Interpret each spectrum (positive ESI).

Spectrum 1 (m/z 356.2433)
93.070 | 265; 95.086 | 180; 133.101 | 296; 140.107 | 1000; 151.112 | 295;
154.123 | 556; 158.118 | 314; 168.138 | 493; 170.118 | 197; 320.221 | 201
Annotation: C19H34NO5+; most likely C19H33NO5 as [M+H]+. No structure assigned. Estimated probability 0.87. RT = 6.8 min.
Fragment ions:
  93.070 C7H9+
  95.086 C7H11+
  133.101 C10H13+
  140.107 C8H14NO+
  151.112 C10H15O+
  154.123 C9H16NO+
  158.118 C8H16NO2+
  168.138 C10H18NO+
  170.118 C9H16NO2+

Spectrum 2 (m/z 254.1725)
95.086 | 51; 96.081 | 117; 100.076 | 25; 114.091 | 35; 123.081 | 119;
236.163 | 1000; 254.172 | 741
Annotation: Mass differences fit H2O to 236.163. Formula candidates: C12H25NNaO3+ (score 0.50, explains 80%). RT = 7.1 min

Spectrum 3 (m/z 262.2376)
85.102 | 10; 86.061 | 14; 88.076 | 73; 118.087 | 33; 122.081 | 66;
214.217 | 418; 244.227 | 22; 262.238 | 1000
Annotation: C14H32NO3+; most likely C14H31NO3 as [M+H]+. No structure assigned. Estimated probability 0.82. RT = 7.3 min.
Possible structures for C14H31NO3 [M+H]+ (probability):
  N,N-bis(2-hydroxyethyl)decan-1-amine oxide, CCCCCCCCCC[N+]([O-])(CCO)CCO (0.35)
  none of these (0.65)
Fragment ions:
  88.076 C4H10NO+
  118.087 C5H12NO2+
  122.081 C4H12NO3+
  214.217 C13H28NO+ loss of CH4O2
  244.227 C14H30NO2+ loss of H2O
  262.238 C14H32NO3+ (precursor)

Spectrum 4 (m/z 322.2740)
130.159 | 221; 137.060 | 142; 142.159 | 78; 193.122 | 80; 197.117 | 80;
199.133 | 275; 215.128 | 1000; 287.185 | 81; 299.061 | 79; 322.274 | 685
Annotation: Best ion formula, uncertain: C20H36NO2+. Much of the strong signal is not assigned to this ion. RT = 7.5 min

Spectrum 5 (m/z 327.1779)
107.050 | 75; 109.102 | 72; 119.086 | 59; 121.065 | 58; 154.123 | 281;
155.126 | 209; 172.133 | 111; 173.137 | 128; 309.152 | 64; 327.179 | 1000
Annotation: By mass alone: 154.123 C9H16NO+, 121.065 C8H9O+, 119.086 C9H11+, 109.102 C8H13+, 107.050 C7H7O+. RT = 7.5 min

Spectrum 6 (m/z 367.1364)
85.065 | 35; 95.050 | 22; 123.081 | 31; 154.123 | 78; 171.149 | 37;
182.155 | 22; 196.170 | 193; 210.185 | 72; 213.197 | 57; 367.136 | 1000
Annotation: Ion formula C16H24NaO8+; adduct and structure open. Another ion of the same compound would help confirm this. RT = 7.5 min

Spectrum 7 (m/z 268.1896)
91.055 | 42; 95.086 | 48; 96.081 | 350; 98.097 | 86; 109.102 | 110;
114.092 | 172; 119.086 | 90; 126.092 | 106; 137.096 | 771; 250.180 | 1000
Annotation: Mass differences fit H2O to 250.180. By mass alone: 137.096 C9H13O+, 126.092 C7H12NO+, 119.086 C9H11+, 114.092 C6H12NO+, 109.102 C8H13+, 98.097 C6H12N+, 96.081 C6H10N+. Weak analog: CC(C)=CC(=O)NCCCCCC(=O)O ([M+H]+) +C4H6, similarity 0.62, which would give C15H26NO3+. RT = 7.6 min

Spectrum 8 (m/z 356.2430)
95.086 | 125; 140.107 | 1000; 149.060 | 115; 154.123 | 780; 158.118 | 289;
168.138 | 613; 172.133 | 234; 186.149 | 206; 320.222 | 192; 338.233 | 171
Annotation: C19H34NO5+; most likely C19H33NO5 as [M+H]+. No structure assigned. Estimated probability 0.88. RT = 7.6 min.
Fragment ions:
  95.086 C7H11+
  140.107 C8H14NO+
  149.060 C9H9O2+
  154.123 C9H16NO+
  158.118 C8H16NO2+
  168.138 C10H18NO+
  172.133 C9H18NO2+
  186.149 C10H20NO2+
  320.222 C19H30NO3+ loss of 2 H2O
  338.233 C19H32NO4+ loss of H2O

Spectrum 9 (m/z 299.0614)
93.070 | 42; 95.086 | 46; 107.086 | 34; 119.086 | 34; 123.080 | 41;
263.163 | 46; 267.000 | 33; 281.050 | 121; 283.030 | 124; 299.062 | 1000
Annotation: By mass alone: 95.086 C7H11+, 93.070 C7H9+. RT = 7.7 min

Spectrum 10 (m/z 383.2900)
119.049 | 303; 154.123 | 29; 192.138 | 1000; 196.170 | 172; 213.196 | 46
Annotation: C21H39N2O4+; most likely C21H38N2O4 as [M+H]+. No structure assigned. Estimated probability 0.78. RT = 7.7 min.
Fragment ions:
  119.049 C8H7O+
  192.138 C12H18NO+
  196.170 C12H22NO+
  213.196 C12H25N2O+

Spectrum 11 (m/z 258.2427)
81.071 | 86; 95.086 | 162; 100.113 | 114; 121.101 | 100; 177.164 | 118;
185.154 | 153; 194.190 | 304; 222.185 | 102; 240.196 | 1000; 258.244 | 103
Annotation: Best ion formula, uncertain: C15H32NO2+. RT = 7.8 min

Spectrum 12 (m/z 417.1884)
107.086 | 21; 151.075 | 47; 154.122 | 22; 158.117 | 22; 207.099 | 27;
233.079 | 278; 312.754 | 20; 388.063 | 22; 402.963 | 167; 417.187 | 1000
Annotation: By mass alone: 107.086 C8H11+. RT = 8.0 min

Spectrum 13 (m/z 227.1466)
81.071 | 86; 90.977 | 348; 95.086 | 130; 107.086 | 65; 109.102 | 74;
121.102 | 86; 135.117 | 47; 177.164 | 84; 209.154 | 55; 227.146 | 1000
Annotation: Best ion formula, uncertain: C13H23OS+. This spectrum alone may not be enough to confirm it. Estimated probability 0.71. RT = 8.1 min.
Fragment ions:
  81.071 C6H9+
  95.086 C7H11+
  107.086 C8H11+
  109.102 C8H13+
  121.102 C9H13+
  135.117 C10H15+ loss of C3H8OS
  177.164 C13H21+ loss of H2OS
  227.146 C13H23OS+ (precursor)

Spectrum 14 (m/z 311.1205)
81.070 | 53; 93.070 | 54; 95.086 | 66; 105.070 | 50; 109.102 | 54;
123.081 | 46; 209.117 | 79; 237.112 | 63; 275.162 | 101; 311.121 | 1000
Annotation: By mass alone: 123.081 C8H11O+, 109.102 C8H13+, 105.070 C8H9+, 95.086 C7H11+, 93.070 C7H9+, 81.070 C6H9+. RT = 8.3 min

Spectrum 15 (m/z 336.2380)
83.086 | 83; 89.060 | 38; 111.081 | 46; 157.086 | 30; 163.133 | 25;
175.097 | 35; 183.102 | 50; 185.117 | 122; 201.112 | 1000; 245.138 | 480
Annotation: C16H34NO6+; most likely C16H30O6 as [M+NH4]+. No structure assigned. Much of the strong signal is not assigned to this ion. RT = 8.6 min

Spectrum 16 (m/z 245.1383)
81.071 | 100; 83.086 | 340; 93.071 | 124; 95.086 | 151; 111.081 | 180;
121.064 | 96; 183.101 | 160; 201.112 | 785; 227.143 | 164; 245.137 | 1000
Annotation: Mass differences fit C6H10O5 to 83.086. Formula candidates: C12H21O5+ (score 0.67, explains 55%). Top candidate: [M+H]+ of C12H20O5. Under C12H21O5+: peaks explained: 201.112 C10H17O4+, 183.101 C10H15O3+, 121.064 C8H9O+, 111.081 C7H11O+, 95.086 C7H11+, 93.071 C7H9+, 83.086 C6H11+, 81.071 C6H9+. RT = 8.6 min

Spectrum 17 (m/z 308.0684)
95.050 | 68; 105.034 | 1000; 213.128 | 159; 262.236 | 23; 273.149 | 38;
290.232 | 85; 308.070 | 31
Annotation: By mass alone: 95.050 C6H7O+. Formula candidates: C15H15ClNO4+ (score 0.10, explains 51%). RT = 8.7 min

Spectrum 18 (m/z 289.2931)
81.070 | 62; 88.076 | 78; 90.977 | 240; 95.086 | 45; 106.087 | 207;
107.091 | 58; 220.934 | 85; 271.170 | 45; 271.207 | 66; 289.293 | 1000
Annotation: Best ion formula, uncertain: C17H38NO2+. The selected precursor is its M+1 isotope peak. RT = 8.8 min

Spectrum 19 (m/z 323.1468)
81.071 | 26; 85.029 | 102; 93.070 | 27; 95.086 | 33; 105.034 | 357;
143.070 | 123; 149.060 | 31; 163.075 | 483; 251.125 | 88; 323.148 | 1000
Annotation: Best ion formula, uncertain: C15H24NaO6+. Estimated probability 0.65. RT = 9.0 min.
Fragment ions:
  81.071 C6H9+
  85.029 C4H5O2+
  93.070 C7H9+
  95.086 C7H11+
  105.034 C7H5O+
  143.070 C7H11O3+
  149.060 C9H9O2+
  163.075 C10H11O2+
  251.125 C12H20NaO4+ loss of C3H4O2
  323.148 C15H24NaO6+ (precursor)

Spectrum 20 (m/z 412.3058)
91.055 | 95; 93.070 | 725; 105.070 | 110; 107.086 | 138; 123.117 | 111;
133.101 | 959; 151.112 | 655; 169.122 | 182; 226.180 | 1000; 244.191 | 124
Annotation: C23H42NO5+; most likely C23H41NO5 as [M+H]+. No structure assigned. Estimated probability 0.83. RT = 9.0 min.
Fragment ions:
  91.055 C7H7+
  93.070 C7H9+
  105.070 C8H9+
  107.086 C8H11+
  123.117 C9H15+
  133.101 C10H13+
  151.112 C10H15O+
  169.122 C10H17O2+
  226.180 C13H24NO2+
  244.191 C13H26NO3+

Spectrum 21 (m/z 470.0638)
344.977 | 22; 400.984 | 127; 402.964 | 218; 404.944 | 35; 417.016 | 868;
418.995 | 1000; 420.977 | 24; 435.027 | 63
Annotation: Formula candidates: C23H17ClNO8+ (score 0.14, explains 40%). RT = 9.1 min

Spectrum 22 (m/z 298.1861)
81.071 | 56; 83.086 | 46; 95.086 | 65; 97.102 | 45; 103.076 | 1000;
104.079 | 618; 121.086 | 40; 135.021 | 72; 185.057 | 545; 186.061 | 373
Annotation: By mass alone: 103.076 C5H11O2+, 95.086 C7H11+, 81.071 C6H9+. RT = 9.2 min

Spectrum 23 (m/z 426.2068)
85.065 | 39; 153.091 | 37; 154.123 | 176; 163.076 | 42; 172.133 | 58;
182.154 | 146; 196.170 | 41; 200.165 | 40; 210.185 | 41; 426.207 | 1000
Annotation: Formula candidates: C28H28NO3+ (score 0.60, explains 77%). Top candidate: [M+H]+ of C28H27NO3. Under C28H28NO3+: peaks explained: 172.133 C9H18NO2+, 163.076 C10H11O2+, 154.123 C9H16NO+, 153.091 C9H13O2+, 85.065 C5H9O+. RT = 9.3 min

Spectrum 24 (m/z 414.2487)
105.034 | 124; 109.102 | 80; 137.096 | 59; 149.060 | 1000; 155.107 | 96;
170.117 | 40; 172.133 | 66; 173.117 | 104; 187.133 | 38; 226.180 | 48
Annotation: C21H36NO7+; most likely C21H32O7 as [M+NH4]+. No structure assigned. Estimated probability 0.87. RT = 9.5 min.
Fragment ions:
  105.034 C7H5O+
  109.102 C8H13+
  137.096 C9H13O+
  149.060 C9H9O2+
  155.107 C9H15O2+
  170.117 C9H16NO2+
  172.133 C9H18NO2+
  173.117 C9H17O3+
  226.180 C13H24NO2+

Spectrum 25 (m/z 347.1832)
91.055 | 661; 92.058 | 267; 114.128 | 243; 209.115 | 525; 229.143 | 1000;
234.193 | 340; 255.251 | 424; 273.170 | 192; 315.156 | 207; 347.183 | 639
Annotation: By mass alone: 114.128 C7H16N+, 91.055 C7H7+. Possible markers: 91.055 (benzyl or tropylium). RT = 9.6 min

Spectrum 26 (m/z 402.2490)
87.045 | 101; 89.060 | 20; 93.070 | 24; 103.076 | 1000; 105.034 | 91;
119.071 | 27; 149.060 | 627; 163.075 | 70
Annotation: Best ion formula, uncertain: C20H36NO7+. Another ion of the same compound would help confirm this. Estimated probability 0.63. RT = 9.8 min.
Fragment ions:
  87.045 C4H7O2+
  103.076 C5H11O2+
  105.034 C7H5O+
  149.060 C9H9O2+
  163.075 C10H11O2+

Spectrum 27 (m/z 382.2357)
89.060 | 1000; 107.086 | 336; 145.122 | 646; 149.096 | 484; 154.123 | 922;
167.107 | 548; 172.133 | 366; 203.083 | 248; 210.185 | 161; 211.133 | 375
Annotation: By mass alone: 149.096 C10H13O+, 145.122 C8H17O2+, 107.086 C8H11+, 89.060 C4H9O2+. Possible markers: 89.060 (polyethylene glycol unit). RT = 9.9 min

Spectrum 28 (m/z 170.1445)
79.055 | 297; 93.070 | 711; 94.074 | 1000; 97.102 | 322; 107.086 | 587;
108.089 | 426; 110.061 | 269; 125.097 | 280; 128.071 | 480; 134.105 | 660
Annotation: Unassigned. RT = 10.2 min

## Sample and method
MS platform: Q Exactive
Run type: blank
Dataset: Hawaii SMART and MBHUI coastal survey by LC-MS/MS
